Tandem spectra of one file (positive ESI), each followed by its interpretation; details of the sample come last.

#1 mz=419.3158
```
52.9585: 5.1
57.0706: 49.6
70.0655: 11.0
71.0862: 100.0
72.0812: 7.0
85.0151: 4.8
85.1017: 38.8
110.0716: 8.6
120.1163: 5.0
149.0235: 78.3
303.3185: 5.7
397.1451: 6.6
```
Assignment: By mass alone: 110.0716 C5H8N3+, 85.1017 C6H13+, 72.0812 C4H10N+, 71.0862 C5H11+, 70.0655 C4H8N+, 57.0706 C4H9+. No formula scored well. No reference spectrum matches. tR 108 s.

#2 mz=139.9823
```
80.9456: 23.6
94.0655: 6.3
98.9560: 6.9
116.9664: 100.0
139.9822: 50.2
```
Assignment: Reads as inorganic or metal-containing ion. tR 96 s.

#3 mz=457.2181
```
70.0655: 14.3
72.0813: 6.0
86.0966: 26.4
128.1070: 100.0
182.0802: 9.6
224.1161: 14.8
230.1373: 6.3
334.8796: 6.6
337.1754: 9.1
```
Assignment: By mass alone: 128.1070 C7H14NO+, 86.0966 C5H12N+, 72.0813 C4H10N+, 70.0655 C4H8N+. No formula scored well. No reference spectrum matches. tR 104 s.

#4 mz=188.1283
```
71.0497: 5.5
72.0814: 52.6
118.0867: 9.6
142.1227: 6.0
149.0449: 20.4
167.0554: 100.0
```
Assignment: Likely formula C9H17NO3 ([M+H]+, ion C9H18NO3+). Much of the strong signal is not assigned to this ion. tR 113 s.

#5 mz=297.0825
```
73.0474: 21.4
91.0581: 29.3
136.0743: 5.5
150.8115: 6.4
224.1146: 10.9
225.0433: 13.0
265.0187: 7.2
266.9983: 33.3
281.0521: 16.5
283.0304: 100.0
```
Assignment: Reads as iron adduct ion (FeC10H25O4S+). tR 104 s.

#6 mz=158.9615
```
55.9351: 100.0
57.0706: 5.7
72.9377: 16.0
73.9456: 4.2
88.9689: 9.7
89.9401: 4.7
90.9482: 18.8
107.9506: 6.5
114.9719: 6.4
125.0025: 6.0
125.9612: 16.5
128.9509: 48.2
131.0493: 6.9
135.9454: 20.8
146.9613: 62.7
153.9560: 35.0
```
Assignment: Reads as inorganic or metal-containing ion. tR 89 s.

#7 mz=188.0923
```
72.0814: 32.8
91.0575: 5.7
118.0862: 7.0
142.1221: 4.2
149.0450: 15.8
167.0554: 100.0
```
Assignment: Reads as siloxane background ion. tR 110 s.

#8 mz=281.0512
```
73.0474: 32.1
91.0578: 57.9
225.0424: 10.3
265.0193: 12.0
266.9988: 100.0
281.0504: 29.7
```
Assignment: Reads as siloxane background ion. tR 99 s.

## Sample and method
Listed for the study as a whole: Botrytis cinerea, Bacillus subtilis
Acquired on: Q Exactive HF
Preparation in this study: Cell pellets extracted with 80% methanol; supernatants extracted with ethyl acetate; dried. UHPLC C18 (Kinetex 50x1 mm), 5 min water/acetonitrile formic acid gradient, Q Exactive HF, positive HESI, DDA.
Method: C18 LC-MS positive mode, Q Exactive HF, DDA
Data set: Botrytis-Bacillus - Interaction
